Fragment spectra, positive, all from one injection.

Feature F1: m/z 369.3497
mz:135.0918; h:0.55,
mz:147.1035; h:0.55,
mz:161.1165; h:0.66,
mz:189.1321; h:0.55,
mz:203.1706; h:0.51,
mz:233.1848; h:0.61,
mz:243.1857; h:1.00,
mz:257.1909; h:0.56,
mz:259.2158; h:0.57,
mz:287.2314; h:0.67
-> Ion formula probably C27H45+. A better scan would help confirm this. Some main peaks are unassigned, so the spectrum may be mixed. Eluted at 28.6 min.

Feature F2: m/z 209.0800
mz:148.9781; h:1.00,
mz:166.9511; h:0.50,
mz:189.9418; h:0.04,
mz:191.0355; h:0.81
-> The ion is C11H13O4+. A better scan would help confirm this. Some main peaks are unassigned, so the spectrum may be mixed. Eluted at 29.1 min.

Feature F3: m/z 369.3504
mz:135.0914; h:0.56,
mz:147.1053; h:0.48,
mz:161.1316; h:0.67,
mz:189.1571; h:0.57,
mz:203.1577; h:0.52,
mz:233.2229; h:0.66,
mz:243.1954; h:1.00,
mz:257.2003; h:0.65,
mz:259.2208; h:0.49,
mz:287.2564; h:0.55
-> Ion formula probably C27H45+. A better scan would help confirm this. Some main peaks are unassigned, so the spectrum may be mixed. Eluted at 29.6 min.

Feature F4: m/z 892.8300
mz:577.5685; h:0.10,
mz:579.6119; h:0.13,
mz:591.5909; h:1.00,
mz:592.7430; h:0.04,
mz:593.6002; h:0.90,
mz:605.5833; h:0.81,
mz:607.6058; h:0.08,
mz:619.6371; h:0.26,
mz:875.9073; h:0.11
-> The ion is C56H110NO6+. A better scan would help confirm this. Eluted at 28.8 min.

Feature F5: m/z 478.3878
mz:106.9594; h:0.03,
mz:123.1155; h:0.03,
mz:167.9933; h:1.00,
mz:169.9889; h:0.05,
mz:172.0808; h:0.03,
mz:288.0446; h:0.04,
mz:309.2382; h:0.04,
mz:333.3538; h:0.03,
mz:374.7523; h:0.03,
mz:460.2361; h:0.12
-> Ion formula probably C29H52NO4+. A better scan would help confirm this. Some main peaks are unassigned, so the spectrum may be mixed. Eluted at 29.7 min.

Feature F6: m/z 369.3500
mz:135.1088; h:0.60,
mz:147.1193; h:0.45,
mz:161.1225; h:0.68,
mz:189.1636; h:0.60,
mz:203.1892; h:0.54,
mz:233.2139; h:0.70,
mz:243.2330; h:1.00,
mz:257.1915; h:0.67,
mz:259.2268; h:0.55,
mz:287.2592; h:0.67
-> Ion formula probably C27H45+. A better scan would help confirm this. Some main peaks are unassigned, so the spectrum may be mixed. Eluted at 30.0 min.

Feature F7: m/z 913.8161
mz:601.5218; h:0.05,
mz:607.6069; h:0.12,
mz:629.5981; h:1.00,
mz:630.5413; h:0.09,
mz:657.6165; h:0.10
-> The ion is C57H110NaO6+. A better scan would help confirm this. Eluted at 29.5 min.

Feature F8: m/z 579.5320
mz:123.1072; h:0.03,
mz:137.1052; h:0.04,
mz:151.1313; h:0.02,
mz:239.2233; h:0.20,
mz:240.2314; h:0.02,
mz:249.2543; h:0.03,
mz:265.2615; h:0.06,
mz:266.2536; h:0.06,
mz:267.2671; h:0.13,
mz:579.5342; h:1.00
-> The ion is C37H71O4+. A better scan would help confirm this. Eluted at 28.5 min.

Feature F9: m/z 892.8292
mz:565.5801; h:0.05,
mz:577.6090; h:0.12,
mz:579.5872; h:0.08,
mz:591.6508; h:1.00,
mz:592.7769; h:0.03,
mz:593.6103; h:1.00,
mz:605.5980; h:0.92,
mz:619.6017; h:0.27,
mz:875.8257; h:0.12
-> The ion is C56H110NO6+. A better scan would help confirm this. Eluted at 28.7 min.

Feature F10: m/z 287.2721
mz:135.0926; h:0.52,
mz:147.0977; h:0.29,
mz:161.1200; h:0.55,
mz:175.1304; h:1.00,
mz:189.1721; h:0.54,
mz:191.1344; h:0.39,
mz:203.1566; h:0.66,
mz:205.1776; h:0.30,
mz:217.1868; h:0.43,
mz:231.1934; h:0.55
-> The ion is C21H35+. A better scan would help confirm this. Some main peaks are unassigned, so the spectrum may be mixed. Eluted at 28.4 min.

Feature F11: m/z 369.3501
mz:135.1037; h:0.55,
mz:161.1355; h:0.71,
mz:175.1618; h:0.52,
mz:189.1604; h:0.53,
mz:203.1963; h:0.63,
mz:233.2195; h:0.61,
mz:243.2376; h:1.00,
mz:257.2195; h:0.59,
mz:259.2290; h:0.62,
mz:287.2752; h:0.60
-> Ion formula probably C27H45+. A better scan would help confirm this. Some main peaks are unassigned, so the spectrum may be mixed. Eluted at 29.2 min.

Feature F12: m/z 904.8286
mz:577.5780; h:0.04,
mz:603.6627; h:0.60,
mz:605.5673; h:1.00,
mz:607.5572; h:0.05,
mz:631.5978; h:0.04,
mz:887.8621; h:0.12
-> Ion formula probably C57H110NO6+. A better scan would help confirm this. Eluted at 28.6 min.

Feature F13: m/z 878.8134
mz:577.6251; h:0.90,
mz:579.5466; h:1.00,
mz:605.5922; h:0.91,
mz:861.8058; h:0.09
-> Ion formula probably C55H108NO6+. Eluted at 28.6 min.

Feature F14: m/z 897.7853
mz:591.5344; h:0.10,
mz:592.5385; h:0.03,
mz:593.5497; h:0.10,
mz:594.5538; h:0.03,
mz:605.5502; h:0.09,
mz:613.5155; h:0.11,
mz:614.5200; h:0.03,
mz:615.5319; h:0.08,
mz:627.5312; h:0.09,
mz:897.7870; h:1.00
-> C56H106NaO6+; most likely C56H106O6 as [M+Na]+. No structure assigned. Likely class: Glycerolipids. Eluted at 28.7 min.
Peak formulas, by exact mass: 591.5344: C38H71O4+ | 593.5497: C38H73O4+ | 605.5502: C39H73O4+ | 613.5155: C38H70NaO4+ | 627.5312: C39H72NaO4+ | 897.7870: precursor

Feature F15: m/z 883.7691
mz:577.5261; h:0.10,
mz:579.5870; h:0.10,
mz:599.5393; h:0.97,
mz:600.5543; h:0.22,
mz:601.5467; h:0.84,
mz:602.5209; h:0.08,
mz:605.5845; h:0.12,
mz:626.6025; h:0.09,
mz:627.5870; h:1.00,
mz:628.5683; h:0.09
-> The ion is C55H104NaO6+. A better scan would help confirm this. Eluted at 28.7 min.

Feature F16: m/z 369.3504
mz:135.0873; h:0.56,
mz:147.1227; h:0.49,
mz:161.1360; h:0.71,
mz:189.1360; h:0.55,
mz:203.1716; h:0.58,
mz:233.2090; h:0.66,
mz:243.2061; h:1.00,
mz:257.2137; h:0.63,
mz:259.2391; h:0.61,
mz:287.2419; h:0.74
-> Ion formula probably C27H45+. A better scan would help confirm this. Some main peaks are unassigned, so the spectrum may be mixed. Eluted at 28.8 min.

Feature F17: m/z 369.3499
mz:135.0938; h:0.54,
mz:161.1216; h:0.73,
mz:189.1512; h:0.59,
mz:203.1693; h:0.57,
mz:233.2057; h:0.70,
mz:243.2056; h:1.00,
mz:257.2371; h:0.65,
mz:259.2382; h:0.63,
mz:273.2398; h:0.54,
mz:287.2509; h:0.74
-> The ion is C27H45+. A better scan would help confirm this. Some main peaks are unassigned, so the spectrum may be mixed. Eluted at 28.9 min.

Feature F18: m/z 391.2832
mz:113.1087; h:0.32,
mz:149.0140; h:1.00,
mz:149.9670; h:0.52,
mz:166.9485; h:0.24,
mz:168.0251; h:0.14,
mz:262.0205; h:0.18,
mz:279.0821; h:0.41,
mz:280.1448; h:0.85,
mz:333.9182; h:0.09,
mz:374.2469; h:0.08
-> Ion formula probably C24H39O4+. A better scan would help confirm this. Some main peaks are unassigned, so the spectrum may be mixed. Eluted at 29.7 min.

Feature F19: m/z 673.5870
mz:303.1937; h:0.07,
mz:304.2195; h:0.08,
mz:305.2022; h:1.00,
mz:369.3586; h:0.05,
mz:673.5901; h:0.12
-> The ion is C45H78NaO2+. A better scan would help confirm this. Some main peaks are unassigned, so the spectrum may be mixed. Eluted at 29.1 min.

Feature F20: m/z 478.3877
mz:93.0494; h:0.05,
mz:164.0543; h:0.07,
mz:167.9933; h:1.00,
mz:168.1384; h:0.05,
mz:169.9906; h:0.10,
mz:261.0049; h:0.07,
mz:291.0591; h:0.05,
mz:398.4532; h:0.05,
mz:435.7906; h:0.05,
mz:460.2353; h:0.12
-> Ion formula probably C29H52NO4+. A better scan would help confirm this. Some main peaks are unassigned, so the spectrum may be mixed. Eluted at 29.3 min.

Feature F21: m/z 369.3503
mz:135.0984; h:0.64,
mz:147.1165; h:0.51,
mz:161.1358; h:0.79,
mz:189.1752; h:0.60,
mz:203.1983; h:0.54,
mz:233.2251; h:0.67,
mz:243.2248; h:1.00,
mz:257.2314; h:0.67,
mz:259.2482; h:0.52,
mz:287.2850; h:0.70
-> Ion formula probably C27H45+. A better scan would help confirm this. Some main peaks are unassigned, so the spectrum may be mixed. Eluted at 29.1 min.

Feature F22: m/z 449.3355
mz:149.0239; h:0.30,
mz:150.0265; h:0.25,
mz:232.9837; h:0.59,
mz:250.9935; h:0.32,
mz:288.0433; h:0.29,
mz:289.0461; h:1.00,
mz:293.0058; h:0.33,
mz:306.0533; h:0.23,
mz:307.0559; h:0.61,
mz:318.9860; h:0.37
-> Ion formula probably C26H45N2O4+. A better scan would help confirm this. Some main peaks are unassigned, so the spectrum may be mixed. Eluted at 30.0 min.

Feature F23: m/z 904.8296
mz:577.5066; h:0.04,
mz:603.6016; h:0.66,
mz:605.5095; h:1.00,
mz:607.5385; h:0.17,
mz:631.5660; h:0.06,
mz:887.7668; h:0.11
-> The ion is C57H110NO6+. A better scan would help confirm this. Eluted at 28.7 min.

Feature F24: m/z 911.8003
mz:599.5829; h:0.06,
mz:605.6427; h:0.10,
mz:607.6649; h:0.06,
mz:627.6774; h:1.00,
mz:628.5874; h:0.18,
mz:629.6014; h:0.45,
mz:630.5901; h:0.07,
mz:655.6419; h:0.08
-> C57H108NaO6+; most likely C57H108O6 as [M+Na]+. No structure assigned. Likely class: Glycerolipids. A better scan would help confirm this. Eluted at 29.0 min.

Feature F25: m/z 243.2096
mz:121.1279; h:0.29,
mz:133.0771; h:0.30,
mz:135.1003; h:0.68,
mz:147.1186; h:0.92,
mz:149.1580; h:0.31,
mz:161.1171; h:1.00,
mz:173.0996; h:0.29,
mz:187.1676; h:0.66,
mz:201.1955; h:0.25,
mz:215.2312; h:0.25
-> The ion is C18H27+. A better scan would help confirm this. Some main peaks are unassigned, so the spectrum may be mixed. Eluted at 28.4 min.

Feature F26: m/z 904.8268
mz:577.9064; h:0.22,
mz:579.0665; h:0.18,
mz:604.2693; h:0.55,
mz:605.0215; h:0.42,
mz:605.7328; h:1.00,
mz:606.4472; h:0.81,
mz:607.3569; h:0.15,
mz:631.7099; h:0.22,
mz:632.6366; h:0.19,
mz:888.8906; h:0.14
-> The ion is C57H110NO6+. A better scan would help confirm this. Some main peaks are unassigned, so the spectrum may be mixed. Eluted at 28.4 min.

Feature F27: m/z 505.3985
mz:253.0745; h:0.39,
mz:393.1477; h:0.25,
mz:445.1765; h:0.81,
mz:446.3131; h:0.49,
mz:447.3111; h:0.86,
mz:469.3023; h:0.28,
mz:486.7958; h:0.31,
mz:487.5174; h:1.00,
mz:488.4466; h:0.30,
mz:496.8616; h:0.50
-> Ion formula probably C30H53N2O4+. A better scan would help confirm this. Eluted at 29.7 min.

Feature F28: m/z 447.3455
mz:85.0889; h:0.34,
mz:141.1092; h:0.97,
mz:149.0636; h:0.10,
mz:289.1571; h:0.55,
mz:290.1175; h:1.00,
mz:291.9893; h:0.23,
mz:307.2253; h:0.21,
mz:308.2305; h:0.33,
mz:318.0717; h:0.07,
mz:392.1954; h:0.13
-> Ion formula probably C28H47O4+. Some main peaks are unassigned, so the spectrum may be mixed. Eluted at 29.7 min.

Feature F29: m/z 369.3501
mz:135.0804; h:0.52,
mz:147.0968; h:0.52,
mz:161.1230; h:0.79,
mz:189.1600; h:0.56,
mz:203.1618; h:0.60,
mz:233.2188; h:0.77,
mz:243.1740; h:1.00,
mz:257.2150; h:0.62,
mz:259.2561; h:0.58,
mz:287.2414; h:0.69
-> Ion formula probably C27H45+. A better scan would help confirm this. Some main peaks are unassigned, so the spectrum may be mixed. Eluted at 29.4 min.

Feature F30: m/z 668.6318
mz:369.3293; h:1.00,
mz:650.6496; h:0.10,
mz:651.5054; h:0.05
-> The ion is C45H82NO2+. A better scan would help confirm this. Some main peaks are unassigned, so the spectrum may be mixed. Eluted at 28.9 min.

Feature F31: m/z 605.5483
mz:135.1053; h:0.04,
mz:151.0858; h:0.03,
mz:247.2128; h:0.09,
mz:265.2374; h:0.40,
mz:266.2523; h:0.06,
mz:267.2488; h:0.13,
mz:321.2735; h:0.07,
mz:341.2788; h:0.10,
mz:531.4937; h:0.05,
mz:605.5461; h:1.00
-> The ion is C39H73O4+. A better scan would help confirm this. Eluted at 28.5 min.

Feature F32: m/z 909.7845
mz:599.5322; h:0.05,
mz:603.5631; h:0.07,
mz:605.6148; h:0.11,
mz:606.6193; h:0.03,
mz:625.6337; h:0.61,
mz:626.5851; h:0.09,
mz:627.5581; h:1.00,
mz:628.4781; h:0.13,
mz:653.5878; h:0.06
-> The ion is C57H106NaO6+. A better scan would help confirm this. Eluted at 28.5 min.

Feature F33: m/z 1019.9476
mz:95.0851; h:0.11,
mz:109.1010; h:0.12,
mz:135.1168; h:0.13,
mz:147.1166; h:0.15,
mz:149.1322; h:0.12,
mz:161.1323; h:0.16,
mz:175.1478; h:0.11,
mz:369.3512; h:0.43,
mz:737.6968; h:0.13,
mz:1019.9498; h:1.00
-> C72H123O2+; most likely C72H122O2 as [M+H]+. No structure assigned. A better scan would help confirm this. Eluted at 28.9 min.
Structure candidates for C72H122O2 [M+H]+, most likely first: CC(C)CCCC(C)C1CCC2C3CC=C4CC(CCCCCCCCC=CCCCCCCCC(=O)OC5CCC6(C)C(=CCC7C6CCC6(C)C(C(C)CCCC(C)C)CCC76)C5)CCC4(C)C3CCC12C (25%) | not listed (75%)
Peak formulas, by exact mass: 95.0851: C7H11+ | 109.1010: C8H13+ | 135.1168: C10H15+ | 147.1166: C11H15+ | 149.1322: C11H17+ | 161.1323: C12H17+ | 175.1478: C13H19+ | 369.3512: C27H45+ | 737.6968: C54H89+ | 1019.9498: precursor

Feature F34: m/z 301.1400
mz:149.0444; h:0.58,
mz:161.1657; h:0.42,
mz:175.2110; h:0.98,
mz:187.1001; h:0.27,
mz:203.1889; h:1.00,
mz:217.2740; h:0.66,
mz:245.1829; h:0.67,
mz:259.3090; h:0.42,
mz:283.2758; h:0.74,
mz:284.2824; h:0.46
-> The ion is C16H22NaO4+. A better scan would help confirm this. Eluted at 28.8 min.

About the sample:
Organism: Homo sapiens
Instrument: LTQ Velos ETD
Run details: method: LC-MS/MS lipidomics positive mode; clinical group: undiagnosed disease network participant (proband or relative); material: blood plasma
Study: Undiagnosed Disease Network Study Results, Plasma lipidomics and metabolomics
